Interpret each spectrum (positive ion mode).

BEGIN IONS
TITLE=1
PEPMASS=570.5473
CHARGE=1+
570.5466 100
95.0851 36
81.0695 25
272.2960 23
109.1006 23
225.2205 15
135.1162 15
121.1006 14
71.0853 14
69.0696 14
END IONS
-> Low-mass fragments fit 135.1162 C10H15+, 121.1006 C9H13+, 109.1006 C8H13+, 95.0851 C7H11+, 81.0695 C6H9+, 71.0853 C5H11+, 69.0696 C5H9+. No formula scored well. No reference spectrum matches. tR 25.4 min.

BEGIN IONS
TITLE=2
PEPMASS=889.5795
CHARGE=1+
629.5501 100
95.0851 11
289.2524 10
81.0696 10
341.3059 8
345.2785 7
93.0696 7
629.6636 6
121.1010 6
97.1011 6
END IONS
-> A weak lead: PI 38:3, C47H85O13P, [M+H]+. tR 25.4 min.
Fragment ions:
81.0696 C6H9+
93.0696 C7H9+
95.0851 C7H11+
97.1011 C7H13+
121.1010 C9H13+
289.2524 C20H33O+
345.2785 C23H37O2+
629.5501 C41H73O4+

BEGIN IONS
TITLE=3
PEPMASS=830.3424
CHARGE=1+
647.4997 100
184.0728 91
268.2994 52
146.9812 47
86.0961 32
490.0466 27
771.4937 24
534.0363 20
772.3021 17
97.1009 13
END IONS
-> Low-mass fragments fit 97.1009 C7H13+, 86.0961 C5H12N+. No formula scored well. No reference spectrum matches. tR 25.4 min.

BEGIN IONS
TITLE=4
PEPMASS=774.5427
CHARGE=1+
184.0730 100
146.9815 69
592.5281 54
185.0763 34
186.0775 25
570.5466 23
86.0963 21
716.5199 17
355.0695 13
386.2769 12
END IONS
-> Best ion formula, uncertain: C45H77NO7P+. tR 25.4 min.

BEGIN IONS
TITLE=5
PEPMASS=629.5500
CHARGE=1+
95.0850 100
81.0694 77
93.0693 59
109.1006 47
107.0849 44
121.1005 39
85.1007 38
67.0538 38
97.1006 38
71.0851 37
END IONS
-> Best ion formula, uncertain: C41H73O4+. tR 25.4 min.
Fragment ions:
67.0538 C5H7+
71.0851 C5H11+
81.0694 C6H9+
85.1007 C6H13+
93.0693 C7H9+
95.0850 C7H11+
97.1006 C7H13+
107.0849 C8H11+
109.1006 C8H13+
121.1005 C9H13+

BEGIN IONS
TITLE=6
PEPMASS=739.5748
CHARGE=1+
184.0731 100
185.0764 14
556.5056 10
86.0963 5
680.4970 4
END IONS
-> Best ion formula, uncertain: C40H81N2NaO6P+. Another ion of the same compound would help confirm this. tR 25.4 min.
Fragment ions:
86.0963 C5H12N+
680.4970 C37H72NNaO6P+ (C3H9N lost)

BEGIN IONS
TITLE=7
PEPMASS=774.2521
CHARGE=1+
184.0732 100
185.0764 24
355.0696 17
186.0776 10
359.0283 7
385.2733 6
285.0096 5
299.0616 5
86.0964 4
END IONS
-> Reads as siloxane background ion. tR 25.4 min.

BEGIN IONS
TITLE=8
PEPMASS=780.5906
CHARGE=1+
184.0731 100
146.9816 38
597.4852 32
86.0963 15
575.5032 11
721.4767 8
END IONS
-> Best ion formula, uncertain: C45H83NO7P+. tR 25.4 min.
Fragment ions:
86.0963 C5H12N+
184.0731 C5H15NO4P+
575.5032 C37H67O4+

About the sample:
Organism: Homo sapiens
Mass spectrometer: Orbitrap Eclipse
This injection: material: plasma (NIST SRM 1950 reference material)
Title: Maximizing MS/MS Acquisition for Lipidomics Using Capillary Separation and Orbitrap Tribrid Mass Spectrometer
Tags: lipidomics, nanoLC, tribrid instrument
